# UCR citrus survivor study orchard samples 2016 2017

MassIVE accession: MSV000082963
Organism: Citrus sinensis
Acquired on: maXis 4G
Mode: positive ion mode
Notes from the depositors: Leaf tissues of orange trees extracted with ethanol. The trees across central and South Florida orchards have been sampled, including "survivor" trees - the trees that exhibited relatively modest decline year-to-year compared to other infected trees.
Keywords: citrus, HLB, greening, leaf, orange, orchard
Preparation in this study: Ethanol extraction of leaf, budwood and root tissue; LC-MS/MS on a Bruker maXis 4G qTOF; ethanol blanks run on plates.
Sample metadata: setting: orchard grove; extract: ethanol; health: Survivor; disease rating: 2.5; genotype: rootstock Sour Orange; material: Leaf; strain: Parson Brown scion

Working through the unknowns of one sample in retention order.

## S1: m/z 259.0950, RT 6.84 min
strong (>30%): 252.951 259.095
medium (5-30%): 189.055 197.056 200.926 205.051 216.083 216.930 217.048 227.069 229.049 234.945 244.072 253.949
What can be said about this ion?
Ion C15H15O4+, likely [M+H]+ of C15H14O4; structure open.

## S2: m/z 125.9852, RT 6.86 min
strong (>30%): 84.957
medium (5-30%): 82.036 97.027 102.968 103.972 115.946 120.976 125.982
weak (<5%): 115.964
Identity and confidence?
Reads as calcium adduct ion (CaC3H4NO2+). Estimated probability 0.65.

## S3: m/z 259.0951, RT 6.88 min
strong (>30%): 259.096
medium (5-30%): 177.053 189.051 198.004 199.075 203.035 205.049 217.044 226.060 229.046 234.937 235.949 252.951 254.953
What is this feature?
Ion C15H15O4+, likely [M+H]+ of C15H14O4; structure open.

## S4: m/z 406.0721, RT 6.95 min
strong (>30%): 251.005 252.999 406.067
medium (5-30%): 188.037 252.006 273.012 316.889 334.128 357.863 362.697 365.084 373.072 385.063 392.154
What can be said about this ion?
Ion formula probably C19H18Cl2N3O3+. This scan alone may not settle the call.

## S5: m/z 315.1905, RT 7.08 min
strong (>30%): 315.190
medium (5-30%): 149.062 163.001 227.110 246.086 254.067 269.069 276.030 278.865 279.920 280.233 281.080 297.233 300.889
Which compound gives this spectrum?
Ion formula probably C18H28NaO3+. Another ion of the same compound would help confirm this.

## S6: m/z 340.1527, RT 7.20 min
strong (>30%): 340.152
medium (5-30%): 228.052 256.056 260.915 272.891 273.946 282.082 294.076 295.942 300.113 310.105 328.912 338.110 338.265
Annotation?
Ion formula probably C20H22NO4+.

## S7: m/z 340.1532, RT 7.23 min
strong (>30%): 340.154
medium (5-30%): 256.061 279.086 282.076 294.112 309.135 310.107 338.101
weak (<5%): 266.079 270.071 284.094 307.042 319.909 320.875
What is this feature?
Ion formula probably C20H22NO4+.

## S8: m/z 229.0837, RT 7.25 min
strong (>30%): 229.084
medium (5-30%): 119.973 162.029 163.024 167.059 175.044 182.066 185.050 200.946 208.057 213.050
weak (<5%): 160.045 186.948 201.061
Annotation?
Composition C14H13O3+; not identified further. This scan alone may not settle the call.

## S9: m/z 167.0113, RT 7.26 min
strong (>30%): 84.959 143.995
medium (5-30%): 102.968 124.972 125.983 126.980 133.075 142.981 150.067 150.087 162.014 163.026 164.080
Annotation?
Reads as inorganic or metal-containing ion. Estimated probability 0.80.

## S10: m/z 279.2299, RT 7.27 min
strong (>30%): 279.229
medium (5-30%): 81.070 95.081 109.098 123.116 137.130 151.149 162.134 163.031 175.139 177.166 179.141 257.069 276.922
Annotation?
Composition C18H31O2+; not identified further. Some main peaks are unassigned, so the spectrum may be mixed.

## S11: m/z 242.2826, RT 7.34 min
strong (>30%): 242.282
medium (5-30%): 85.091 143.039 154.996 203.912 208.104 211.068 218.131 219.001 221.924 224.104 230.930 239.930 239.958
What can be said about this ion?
Ion formula probably C16H36N+.

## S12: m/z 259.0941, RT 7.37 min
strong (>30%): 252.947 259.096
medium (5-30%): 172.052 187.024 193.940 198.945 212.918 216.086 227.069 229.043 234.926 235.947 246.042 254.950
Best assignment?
Composition C15H15O4+; not identified further. This scan alone may not settle the call. Some main peaks are unassigned, so the spectrum may be mixed.

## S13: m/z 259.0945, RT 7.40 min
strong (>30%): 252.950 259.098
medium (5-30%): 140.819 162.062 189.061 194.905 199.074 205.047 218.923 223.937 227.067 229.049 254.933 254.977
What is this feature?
Precursor loses CH4O to 227.067, C2H4O2 to 199.074.

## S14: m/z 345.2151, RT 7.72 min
strong (>30%): 233.090 [C8H19NaO4P+] 345.216 [C16H35NaO4P+ precursor]
medium (5-30%): 120.965
weak (<5%): 187.017 189.065 232.950 241.145 251.098 263.899 270.921 273.048 285.079 310.924 321.837
Identity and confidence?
Likely Bis(2-ethylhexyl) phosphate, CCCCC(CC)COP(=O)(O)OCC(CC)CCCC (C16H35O4P, [M+Na]+). Estimated probability 0.83.
Possible structures for C16H35O4P [M+Na]+ (probability): Bis(2-ethylhexyl) phosphate, CCCCC(CC)COP(=O)(O)OCC(CC)CCCC (83%); something else (17%)

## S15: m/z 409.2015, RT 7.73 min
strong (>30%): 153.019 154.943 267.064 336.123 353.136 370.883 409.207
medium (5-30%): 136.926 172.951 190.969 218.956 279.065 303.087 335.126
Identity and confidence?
Precursor loses C4H8 to 353.136.

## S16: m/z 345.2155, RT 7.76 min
strong (>30%): 345.215 [C16H35NaO4P+ precursor]
medium (5-30%): 120.965 233.088 [C8H19NaO4P+]
weak (<5%): 138.975 147.117 215.889 223.121 234.094 240.039 251.101 274.115 298.899 303.875 342.014
What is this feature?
Likely Bis(2-ethylhexyl) phosphate, CCCCC(CC)COP(=O)(O)OCC(CC)CCCC (C16H35O4P, [M+Na]+). Class: Organic phosphoric acids and derivatives. Estimated probability 0.84.
Possible structures for C16H35O4P [M+Na]+ (probability): Bis(2-ethylhexyl) phosphate, CCCCC(CC)COP(=O)(O)OCC(CC)CCCC (84%); something else (16%)

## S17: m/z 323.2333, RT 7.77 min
strong (>30%): 98.983 [H4O4P+]
medium (5-30%): 113.133 [C8H17+] 116.994
Identity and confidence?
Tentatively Bis(2-ethylhexyl) phosphate, CCCCC(CC)COP(=O)(O)OCC(CC)CCCC (C16H35O4P, [M+H]+). Class: Organic phosphoric acids and derivatives. Estimated probability 0.62.
Possible structures for C16H35O4P [M+H]+ (probability): Bis(2-ethylhexyl) phosphate, CCCCC(CC)COP(=O)(O)OCC(CC)CCCC (62%); something else (38%)

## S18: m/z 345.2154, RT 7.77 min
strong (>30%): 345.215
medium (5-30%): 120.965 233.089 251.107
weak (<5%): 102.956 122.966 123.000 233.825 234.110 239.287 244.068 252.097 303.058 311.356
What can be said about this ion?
Tentatively Bis(2-ethylhexyl) phosphate, CCCCC(CC)COP(=O)(O)OCC(CC)CCCC or a related isomer (C16H35O4P, [M+Na]+).

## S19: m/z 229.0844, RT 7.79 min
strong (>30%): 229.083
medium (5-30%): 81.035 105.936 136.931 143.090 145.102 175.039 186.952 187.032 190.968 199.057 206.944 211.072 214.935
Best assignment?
Ion formula probably C14H13O3+.

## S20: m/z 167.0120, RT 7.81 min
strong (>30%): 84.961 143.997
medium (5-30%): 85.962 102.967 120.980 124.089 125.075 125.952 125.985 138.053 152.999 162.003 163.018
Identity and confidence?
Reads as calcium adduct ion (CaC5H7N2O2+). This scan alone may not settle the call. Estimated probability 0.79.

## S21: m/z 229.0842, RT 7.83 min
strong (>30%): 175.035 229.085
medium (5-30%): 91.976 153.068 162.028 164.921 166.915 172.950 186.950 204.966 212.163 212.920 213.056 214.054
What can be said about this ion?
Ion formula probably C14H13O3+. This scan alone may not settle the call.

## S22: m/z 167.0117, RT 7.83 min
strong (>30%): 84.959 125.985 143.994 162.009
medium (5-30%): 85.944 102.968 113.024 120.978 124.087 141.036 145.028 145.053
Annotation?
Reads as inorganic or metal-containing ion. Estimated probability 0.80.

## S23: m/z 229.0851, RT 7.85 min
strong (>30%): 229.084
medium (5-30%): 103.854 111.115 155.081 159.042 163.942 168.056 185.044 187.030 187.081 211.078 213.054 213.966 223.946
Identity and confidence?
Ion C14H13O3+, likely [M+H]+ of C14H12O3; structure open.

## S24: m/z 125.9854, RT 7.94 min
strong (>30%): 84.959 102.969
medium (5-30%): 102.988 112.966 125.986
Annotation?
Reads as calcium adduct ion (CaC3H4NO2+). This scan alone may not settle the call. Estimated probability 0.85.

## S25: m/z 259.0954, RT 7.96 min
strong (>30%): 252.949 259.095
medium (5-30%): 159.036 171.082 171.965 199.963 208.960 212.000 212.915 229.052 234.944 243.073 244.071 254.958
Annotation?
Composition C15H15O4+; not identified further. This scan alone may not settle the call.

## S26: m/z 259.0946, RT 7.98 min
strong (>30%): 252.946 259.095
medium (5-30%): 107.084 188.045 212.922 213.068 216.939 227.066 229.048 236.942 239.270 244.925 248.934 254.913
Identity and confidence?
Composition C15H15O4+; not identified further. This scan alone may not settle the call.

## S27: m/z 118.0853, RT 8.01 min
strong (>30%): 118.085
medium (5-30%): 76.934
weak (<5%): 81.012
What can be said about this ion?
Ion formula probably C5H12NO2+. This scan alone may not settle the call.

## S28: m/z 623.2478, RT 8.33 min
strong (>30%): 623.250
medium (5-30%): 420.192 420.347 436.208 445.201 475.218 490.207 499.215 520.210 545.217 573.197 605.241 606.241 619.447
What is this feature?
Ion formula probably C35H35N4O7+. This scan alone may not settle the call.

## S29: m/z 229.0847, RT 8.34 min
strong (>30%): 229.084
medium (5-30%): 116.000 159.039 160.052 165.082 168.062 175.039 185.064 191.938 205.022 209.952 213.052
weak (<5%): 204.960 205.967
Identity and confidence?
Ion formula probably C14H13O3+.
